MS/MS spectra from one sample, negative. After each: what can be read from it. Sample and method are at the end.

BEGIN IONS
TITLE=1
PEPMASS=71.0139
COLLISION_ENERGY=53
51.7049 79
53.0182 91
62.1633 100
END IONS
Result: Ion formula probably C3H3O2-. This ion alone may not settle the call. Much of the strong signal is not assigned to this ion. RT = 26.3 min

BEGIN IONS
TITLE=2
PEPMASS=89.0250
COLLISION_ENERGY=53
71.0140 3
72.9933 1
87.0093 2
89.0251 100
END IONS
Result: Likely formula C3H6O3 ([M-H]-, ion C3H5O3-). (p = 0.84). RT = 26.3 min.
Ranked candidates for C3H6O3 [M-H]-: Lactic acid, CC(O)C(=O)O: 0.17 | 1,1-dihydroxypropan-2-one, CC(=O)C(O)O: 0.08 | Dihydroxyacetone, O=C(CO)CO: 0.06 | prop-2-ene-1,1,2-triol, C=C(O)C(O)O: 0.05 | 3,3-dihydroxypropanal, O=CCC(O)O: 0.04 | other: 0.60
Fragment ions: m/z 71.0140 C3H3O2- loss of H2O | m/z 72.9933 C2HO3- loss of CH4 | m/z 89.0251 precursor

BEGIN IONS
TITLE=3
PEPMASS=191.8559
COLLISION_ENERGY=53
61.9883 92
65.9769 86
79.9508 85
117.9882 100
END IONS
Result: Likely inorganic or metal-containing ion. (p = 0.65). RT = 26.4 min

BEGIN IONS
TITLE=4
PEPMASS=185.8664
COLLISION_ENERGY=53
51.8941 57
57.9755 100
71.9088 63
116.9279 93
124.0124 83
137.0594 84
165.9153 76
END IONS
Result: Likely inorganic or metal-containing ion. (p = 0.65) The spectrum may be mixed. RT = 26.4 min

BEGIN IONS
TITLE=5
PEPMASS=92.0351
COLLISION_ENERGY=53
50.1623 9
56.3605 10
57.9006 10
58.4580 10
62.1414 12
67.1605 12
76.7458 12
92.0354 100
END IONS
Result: Composition C2H6NO3-; not identified further. This scan alone may not settle the call. RT = 26.5 min

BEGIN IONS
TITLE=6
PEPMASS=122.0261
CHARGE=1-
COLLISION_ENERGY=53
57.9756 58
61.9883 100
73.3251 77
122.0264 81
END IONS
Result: Likely inorganic or metal-containing ion. This scan alone may not settle the call. (p = 0.78). RT = 26.5 min

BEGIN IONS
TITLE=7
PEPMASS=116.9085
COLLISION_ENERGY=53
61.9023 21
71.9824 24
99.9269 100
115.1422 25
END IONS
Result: Likely inorganic or metal-containing ion. (p = 0.65) The spectrum may be mixed. RT = 26.6 min

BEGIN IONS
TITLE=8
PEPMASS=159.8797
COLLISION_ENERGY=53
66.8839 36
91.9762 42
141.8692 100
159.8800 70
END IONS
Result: Likely inorganic or metal-containing ion. This scan alone may not settle the call. (p = 0.78). RT = 26.6 min

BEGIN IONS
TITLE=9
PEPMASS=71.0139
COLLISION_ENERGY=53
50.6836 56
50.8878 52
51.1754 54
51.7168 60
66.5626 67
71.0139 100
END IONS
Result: Ion formula probably C3H3O2-. This ion alone may not settle the call. Much of the strong signal is not assigned to this ion. RT = 26.7 min

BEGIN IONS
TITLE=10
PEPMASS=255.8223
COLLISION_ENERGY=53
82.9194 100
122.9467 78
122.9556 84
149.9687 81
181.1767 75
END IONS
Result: Likely inorganic or metal-containing ion. (p = 0.65). RT = 26.7 min

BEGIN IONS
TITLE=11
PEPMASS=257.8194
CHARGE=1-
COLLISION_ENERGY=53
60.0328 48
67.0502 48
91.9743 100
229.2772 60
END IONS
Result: Likely inorganic or metal-containing ion. This scan alone may not settle the call. (p = 0.78). RT = 26.7 min

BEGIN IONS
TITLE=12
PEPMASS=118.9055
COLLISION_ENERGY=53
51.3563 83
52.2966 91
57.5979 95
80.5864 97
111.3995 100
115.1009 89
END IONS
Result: Likely inorganic or metal-containing ion. This scan alone may not settle the call. (p = 0.77). RT = 26.8 min

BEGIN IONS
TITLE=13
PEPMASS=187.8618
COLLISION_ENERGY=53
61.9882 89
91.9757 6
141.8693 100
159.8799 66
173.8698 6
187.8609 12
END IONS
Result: Likely inorganic or metal-containing ion. (p = 0.80). RT = 26.8 min

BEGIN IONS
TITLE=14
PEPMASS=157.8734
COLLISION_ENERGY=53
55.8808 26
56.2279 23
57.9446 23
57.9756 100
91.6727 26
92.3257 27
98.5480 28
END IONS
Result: Likely inorganic or metal-containing ion. This scan alone may not settle the call. (p = 0.78) The spectrum may be mixed. RT = 26.9 min

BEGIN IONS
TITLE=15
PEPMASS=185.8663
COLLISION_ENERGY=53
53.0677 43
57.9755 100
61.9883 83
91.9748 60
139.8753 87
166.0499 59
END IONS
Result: Likely inorganic or metal-containing ion. (p = 0.80). RT = 27.0 min

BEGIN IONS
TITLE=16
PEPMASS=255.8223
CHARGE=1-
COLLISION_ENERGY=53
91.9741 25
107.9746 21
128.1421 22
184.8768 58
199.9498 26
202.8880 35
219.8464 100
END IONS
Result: Likely inorganic or metal-containing ion. (p = 0.80). RT = 27.1 min

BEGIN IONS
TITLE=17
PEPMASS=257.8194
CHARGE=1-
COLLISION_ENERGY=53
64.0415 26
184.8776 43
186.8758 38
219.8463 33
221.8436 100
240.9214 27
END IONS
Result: Likely inorganic or metal-containing ion. (p = 0.80). RT = 27.1 min

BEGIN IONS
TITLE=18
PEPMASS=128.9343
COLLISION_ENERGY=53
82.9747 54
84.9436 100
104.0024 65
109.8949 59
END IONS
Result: Likely inorganic or metal-containing ion. (p = 0.65) The spectrum may be mixed. RT = 27.2 min

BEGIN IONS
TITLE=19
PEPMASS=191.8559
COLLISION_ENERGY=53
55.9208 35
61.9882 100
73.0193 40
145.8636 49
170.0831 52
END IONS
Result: Likely inorganic or metal-containing ion. (p = 0.65). RT = 27.2 min

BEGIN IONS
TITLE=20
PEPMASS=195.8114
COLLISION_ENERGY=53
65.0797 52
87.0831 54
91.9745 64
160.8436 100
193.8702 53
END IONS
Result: Likely inorganic or metal-containing ion. (p = 0.65). RT = 27.2 min

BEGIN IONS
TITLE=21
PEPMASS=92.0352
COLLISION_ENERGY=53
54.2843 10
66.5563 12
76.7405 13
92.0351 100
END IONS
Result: Ion formula probably C2H6NO3-. This scan alone may not settle the call. RT = 27.3 min

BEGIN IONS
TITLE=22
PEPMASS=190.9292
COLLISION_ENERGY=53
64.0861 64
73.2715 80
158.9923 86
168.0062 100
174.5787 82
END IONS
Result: Likely inorganic or metal-containing ion. This scan alone may not settle the call. (p = 0.78). RT = 27.4 min

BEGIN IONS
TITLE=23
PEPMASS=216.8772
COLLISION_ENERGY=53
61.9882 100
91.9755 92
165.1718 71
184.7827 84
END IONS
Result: Likely inorganic or metal-containing ion. This scan alone may not settle the call. (p = 0.78). RT = 27.4 min

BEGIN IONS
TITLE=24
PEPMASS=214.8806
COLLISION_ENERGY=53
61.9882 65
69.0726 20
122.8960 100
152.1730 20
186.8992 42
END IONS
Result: Likely inorganic or metal-containing ion. (p = 0.80). RT = 27.5 min

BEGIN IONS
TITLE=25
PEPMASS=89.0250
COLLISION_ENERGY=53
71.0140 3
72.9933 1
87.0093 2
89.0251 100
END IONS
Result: Likely formula C3H6O3 ([M-H]-, ion C3H5O3-). (p = 0.84). RT = 27.5 min.
Ranked candidates for C3H6O3 [M-H]-: Lactic acid, CC(O)C(=O)O: 0.17 | 1,1-dihydroxypropan-2-one, CC(=O)C(O)O: 0.08 | Dihydroxyacetone, O=C(CO)CO: 0.06 | prop-2-ene-1,1,2-triol, C=C(O)C(O)O: 0.05 | 3,3-dihydroxypropanal, O=CCC(O)O: 0.04 | other: 0.60
Fragment ions: m/z 71.0140 C3H3O2- loss of H2O | m/z 72.9933 C2HO3- loss of CH4 | m/z 89.0251 precursor

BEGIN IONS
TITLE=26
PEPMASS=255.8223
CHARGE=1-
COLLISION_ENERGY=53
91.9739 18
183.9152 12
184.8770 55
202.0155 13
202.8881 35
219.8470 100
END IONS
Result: Likely inorganic or metal-containing ion. (p = 0.80). RT = 27.5 min

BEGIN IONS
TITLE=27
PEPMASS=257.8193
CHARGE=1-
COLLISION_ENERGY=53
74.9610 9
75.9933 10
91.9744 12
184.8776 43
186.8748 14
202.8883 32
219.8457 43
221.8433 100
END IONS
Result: Likely inorganic or metal-containing ion. (p = 0.80). RT = 27.5 min

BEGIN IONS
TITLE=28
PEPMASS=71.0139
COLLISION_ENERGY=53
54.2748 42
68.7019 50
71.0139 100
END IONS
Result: Ion formula probably C3H3O2-. This ion alone may not settle the call. RT = 27.5 min

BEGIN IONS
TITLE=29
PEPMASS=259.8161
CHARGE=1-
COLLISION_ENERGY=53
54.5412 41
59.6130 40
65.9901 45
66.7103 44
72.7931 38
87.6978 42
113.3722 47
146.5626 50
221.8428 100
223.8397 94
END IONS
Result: Likely inorganic or metal-containing ion. This scan alone may not settle the call. (p = 0.78). RT = 27.7 min

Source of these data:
Species: Rattus norvegicus
Acquired on: Thermo Q Exactive Orbitrap
Time: 3 weeks treatment
Material: serum
Health: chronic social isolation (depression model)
Treatment: vehicle (saline)
Run details: chromatography: HILIC; SeQuant ZIC-HILIC (150 x 2.1mm,5um); group: Chronic social isolation
Data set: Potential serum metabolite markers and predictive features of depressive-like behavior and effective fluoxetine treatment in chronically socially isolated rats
